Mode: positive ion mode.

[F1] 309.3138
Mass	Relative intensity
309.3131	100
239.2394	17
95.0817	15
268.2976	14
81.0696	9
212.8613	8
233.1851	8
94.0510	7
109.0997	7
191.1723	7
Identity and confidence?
Ion formula probably C21H41O+. This scan alone may not settle the call. Observed at 8.1 min.

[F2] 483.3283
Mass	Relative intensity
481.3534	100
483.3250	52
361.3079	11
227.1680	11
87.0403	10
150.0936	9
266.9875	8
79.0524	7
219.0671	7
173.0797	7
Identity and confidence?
Ion formula probably C25H48NaO7+. Another ion of the same compound would help confirm this. Some main peaks are unassigned, so the spectrum may be mixed. Observed at 7.8 min.

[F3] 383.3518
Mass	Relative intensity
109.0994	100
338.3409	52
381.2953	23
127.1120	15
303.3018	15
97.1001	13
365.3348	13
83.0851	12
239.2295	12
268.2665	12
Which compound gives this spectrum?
Ion C24H47O3+, likely [M+H]+ of C24H46O3; structure open. Observed at 7.8 min.
Peaks: 83.0851 C6H11+; 97.1001 C7H13+; 109.0994 C8H13+; 127.1120 C8H15O+; 303.3018 C22H39+ (loss of C2H8O3)

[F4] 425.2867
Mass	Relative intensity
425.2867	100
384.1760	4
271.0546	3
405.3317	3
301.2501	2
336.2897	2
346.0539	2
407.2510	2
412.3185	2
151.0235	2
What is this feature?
Ion formula probably C22H42NaO6+. This scan alone may not settle the call. Observed at 7.5 min.

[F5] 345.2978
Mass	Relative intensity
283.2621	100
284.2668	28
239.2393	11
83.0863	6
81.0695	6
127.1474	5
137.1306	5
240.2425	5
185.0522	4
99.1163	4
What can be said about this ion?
[M+H]+ of C20H40O4; a weak lead is 2-(2-hydroxyethoxy)ethyl hexadecanoate, CCCCCCCCCCCCCCCC(=O)OCCOCCO or something close to it. Class: Fatty Acyls. This scan alone may not settle the call. Observed at 7.6 min.
Peaks: 81.0695 C6H9+; 127.1474 C9H19+; 137.1306 C10H17+; 283.2621 C18H35O2+ (loss of C2H6O2)
Structure candidates for C20H40O4 [M+H]+, most likely first: 2-(2-hydroxyethoxy)ethyl hexadecanoate, CCCCCCCCCCCCCCCC(=O)OCCOCCO (58%); something else (42%)

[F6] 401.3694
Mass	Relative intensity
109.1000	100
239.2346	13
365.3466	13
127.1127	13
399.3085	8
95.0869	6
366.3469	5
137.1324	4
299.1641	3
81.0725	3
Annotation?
Precursor loses 2 H2O to 365.3466. By mass alone: 109.1000 C8H13+. Observed at 7.8 min.

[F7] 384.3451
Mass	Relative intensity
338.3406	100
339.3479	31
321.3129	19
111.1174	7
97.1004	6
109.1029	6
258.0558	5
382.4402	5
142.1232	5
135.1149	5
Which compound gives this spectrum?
Ion C23H46NO3+, likely [M+H]+ of C23H45NO3; structure open. Observed at 7.7 min.
Peaks: 97.1004 C7H13+; 135.1149 C10H15+; 321.3129 C22H41O+ (loss of CH5NO2); 338.3406 C22H44NO+ (loss of CH2O2)

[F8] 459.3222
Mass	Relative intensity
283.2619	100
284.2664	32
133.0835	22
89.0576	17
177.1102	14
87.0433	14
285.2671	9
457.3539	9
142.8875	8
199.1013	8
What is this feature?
Ion formula probably C27H43N2O4+. This scan alone may not settle the call. Observed at 7.3 min.
Peaks: 87.0433 C4H7O2+; 283.2619 C18H35O2+

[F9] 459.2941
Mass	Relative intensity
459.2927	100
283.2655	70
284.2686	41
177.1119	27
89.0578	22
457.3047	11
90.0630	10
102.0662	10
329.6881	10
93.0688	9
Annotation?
Ion formula probably C24H43O8+. This scan alone may not settle the call. Observed at 7.4 min.

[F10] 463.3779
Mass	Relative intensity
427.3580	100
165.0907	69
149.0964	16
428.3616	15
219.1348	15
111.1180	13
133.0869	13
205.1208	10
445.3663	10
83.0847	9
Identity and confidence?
The ion is C29H51O4+. This scan alone may not settle the call. Observed at 7.4 min.

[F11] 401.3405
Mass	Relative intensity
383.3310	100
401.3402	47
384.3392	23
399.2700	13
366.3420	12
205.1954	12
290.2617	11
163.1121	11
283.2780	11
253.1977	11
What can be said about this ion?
The ion is C27H45O2+. This scan alone may not settle the call. Observed at 7.7 min.

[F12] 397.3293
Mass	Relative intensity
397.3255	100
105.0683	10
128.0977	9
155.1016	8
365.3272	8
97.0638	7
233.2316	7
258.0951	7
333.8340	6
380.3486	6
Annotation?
The ion is C22H46NaO4+. Another ion of the same compound would help confirm this. Observed at 8.0 min.

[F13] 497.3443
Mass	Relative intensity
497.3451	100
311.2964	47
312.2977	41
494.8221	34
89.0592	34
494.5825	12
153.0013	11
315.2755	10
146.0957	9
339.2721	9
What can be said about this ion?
Ion formula probably C28H49O7+. This scan alone may not settle the call. Observed at 7.8 min.

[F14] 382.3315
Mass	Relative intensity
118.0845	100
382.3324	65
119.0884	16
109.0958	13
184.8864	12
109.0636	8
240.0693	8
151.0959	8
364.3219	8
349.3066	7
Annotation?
Tentative formulas, best first: C23H44NO3+ (30% of fragment height). Top candidate: [M+H]+ of C23H43NO3. If C23H44NO3+: fragment formulas: 118.0845 C5H12NO2+, 109.0636 C7H9O+. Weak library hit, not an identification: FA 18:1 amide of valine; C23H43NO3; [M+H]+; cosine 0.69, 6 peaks. Observed at 7.4 min.

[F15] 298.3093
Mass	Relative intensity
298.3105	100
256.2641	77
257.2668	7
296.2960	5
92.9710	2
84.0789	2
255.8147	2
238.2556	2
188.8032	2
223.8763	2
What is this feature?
The ion is C19H40NO+. This scan alone may not settle the call. Observed at 7.9 min.

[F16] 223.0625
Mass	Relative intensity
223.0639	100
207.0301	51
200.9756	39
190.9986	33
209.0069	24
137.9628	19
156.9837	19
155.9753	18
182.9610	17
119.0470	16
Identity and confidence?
Ion formula probably C9H19S3+. This scan alone may not settle the call. Some main peaks are unassigned, so the spectrum may be mixed. Observed at 8.1 min.

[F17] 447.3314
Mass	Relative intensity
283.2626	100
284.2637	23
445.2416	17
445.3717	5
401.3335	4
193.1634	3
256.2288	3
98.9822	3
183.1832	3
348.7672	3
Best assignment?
Ion formula probably C24H47O7+. This scan alone may not settle the call. Observed at 7.5 min.
Peaks: 283.2626 C18H35O2+
Structure candidates for C24H46O7 [M+H]+, most likely first: 2-[2-[2-(2-hexadecanoyloxyethoxy)ethoxy]ethoxy]acetic acid, CCCCCCCCCCCCCCCC(=O)OCCOCCOCCOCC(=O)O (15%); CCCCCCC(O)CCCCCCCCCCC(=O)OC(CO)C1OCC(O)C1O (3%); CCCCCCCCCCCCCCCC(=O)OCCOCC(O)C1OCC(O)C1O (3%); something else (79%)

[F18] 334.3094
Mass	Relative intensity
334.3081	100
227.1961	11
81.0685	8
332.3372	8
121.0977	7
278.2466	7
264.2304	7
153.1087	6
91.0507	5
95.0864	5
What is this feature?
The ion is C22H40NO+. This scan alone may not settle the call. Observed at 7.7 min.

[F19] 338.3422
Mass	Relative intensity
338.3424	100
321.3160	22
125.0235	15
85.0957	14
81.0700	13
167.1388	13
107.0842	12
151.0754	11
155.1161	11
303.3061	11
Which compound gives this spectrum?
By mass alone: 125.0235 C6H5O3+, 107.0842 C8H11+, 81.0700 C6H9+. Observed at 7.7 min.

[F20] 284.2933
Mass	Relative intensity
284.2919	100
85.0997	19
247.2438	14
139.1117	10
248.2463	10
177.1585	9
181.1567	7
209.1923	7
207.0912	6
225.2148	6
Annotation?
Ion formula probably C18H38NO+. Observed at 7.7 min.

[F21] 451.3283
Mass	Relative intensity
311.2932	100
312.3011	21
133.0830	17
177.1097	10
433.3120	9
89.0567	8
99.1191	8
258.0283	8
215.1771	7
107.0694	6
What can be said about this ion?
By mass alone: 107.0694 C4H11O3+. Observed at 7.9 min.

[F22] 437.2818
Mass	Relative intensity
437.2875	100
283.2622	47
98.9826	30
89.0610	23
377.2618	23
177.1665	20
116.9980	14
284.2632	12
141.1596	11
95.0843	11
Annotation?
By mass alone: 95.0843 C7H11+. Observed at 7.4 min.

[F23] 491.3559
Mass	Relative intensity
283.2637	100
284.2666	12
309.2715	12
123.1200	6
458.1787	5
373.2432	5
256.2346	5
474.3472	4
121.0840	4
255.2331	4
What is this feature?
The ion is C26H51O8+. This scan alone may not settle the call. Observed at 7.5 min.

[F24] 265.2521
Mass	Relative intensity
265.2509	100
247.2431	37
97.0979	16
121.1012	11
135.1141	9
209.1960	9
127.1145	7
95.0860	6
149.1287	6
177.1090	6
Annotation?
The ion is C18H33O+. Observed at 7.7 min.

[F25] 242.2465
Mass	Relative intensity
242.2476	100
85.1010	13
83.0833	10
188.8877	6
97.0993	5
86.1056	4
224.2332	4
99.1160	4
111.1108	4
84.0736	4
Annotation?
Ion formula probably C15H32NO+. Observed at 7.5 min.

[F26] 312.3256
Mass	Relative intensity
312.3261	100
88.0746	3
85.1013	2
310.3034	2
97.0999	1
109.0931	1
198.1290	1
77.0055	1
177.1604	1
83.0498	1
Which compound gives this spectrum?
Ion C20H42NO+, likely [M+H]+ of C20H41NO; structure open. Observed at 8.0 min.

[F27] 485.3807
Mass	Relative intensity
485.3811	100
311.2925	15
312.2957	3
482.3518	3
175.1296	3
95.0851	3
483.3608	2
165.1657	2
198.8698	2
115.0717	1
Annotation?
Ion formula probably C28H53O6+. This scan alone may not settle the call. Observed at 7.9 min.
Peaks: 95.0851 C7H11+; 311.2925 C20H39O2+; 485.3811 C28H53O6+ (precursor)
Structure candidates for C28H52O6 [M+H]+, most likely first: C=C(C)C(=O)OCCOCCOCCOC(=O)CCCCCCCCCCCCCCCCC (20%); something else (80%)

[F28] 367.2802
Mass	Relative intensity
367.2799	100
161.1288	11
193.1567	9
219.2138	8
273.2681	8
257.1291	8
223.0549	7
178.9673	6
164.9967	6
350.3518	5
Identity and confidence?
Ion formula probably C20H40NaO4+. This scan alone may not settle the call. Observed at 7.6 min.

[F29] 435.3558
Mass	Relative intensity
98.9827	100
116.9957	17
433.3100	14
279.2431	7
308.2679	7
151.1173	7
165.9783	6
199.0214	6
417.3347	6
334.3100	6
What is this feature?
Tentatively Tris(2-ethylhexyl)phosphate, CCCCC(CC)COP(=O)(OCC(CC)CCCC)OCC(CC)CCCC (C24H51O4P, [M+H]+). Class: Organic phosphoric acids and derivatives. This scan alone may not settle the call. Observed at 7.7 min.
Peaks: 98.9827 H4O4P+
Structure candidates for C24H51O4P [M+H]+, most likely first: Tris(2-ethylhexyl)phosphate, CCCCC(CC)COP(=O)(OCC(CC)CCCC)OCC(CC)CCCC (55%); something else (45%)

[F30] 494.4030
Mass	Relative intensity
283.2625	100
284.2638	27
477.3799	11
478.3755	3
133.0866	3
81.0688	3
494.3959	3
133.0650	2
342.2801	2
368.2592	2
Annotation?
The ion is C26H56NO7+. Some main peaks are unassigned, so the spectrum may be mixed. Observed at 7.5 min.

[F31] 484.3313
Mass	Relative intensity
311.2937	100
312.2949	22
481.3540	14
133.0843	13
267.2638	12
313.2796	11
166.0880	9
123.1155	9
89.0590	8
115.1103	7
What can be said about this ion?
By mass alone: 123.1155 C9H15+, 89.0590 C4H9O2+. Observed at 7.9 min.

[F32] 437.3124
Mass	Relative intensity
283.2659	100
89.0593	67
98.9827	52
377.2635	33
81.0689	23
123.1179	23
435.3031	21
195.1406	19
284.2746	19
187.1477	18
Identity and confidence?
By mass alone: 89.0593 C4H9O2+, 81.0689 C6H9+. Possible markers: 89.0593 (polyethylene glycol unit). Observed at 7.4 min.

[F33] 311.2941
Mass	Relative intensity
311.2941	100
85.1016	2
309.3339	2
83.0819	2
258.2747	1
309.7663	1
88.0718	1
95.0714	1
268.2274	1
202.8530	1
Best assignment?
The ion is C20H39O2+. Observed at 8.0 min.

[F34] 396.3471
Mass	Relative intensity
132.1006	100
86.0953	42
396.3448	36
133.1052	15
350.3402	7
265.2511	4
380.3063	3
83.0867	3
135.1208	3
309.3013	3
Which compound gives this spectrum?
Ion C24H46NO3+, likely [M+H]+ of C24H45NO3; structure open. Class: Carboxylic acids and derivatives. Observed at 7.6 min.
Peaks: 86.0953 C5H12N+; 132.1006 C6H14NO2+; 265.2511 C18H33O+; 350.3402 C23H44NO+ (loss of CH2O2); 396.3448 C24H46NO3+ (precursor)

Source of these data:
Organism or sample type: Homo sapiens
MS platform: maXis
Preparation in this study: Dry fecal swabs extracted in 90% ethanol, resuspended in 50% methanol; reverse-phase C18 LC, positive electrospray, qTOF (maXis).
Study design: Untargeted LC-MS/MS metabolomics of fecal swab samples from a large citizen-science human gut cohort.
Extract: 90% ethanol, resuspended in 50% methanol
Material: feces
Clinical group: healthy
Dataset: AmericanGut3K dataset
Keywords: Fecal
